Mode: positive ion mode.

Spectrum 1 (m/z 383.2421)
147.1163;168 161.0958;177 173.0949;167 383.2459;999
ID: Tentative composition C21H35O6+. RT 1069 s.
Candidates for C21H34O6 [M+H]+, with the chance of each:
CCOC1CC(C(C)(C)C)C23C(O)COC2OC2C4(O)C(C)COC4CC123 (0.14)
other (0.86)

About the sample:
Source given for the study: environmental samples
Mass spectrometer: Q Exactive
Preparation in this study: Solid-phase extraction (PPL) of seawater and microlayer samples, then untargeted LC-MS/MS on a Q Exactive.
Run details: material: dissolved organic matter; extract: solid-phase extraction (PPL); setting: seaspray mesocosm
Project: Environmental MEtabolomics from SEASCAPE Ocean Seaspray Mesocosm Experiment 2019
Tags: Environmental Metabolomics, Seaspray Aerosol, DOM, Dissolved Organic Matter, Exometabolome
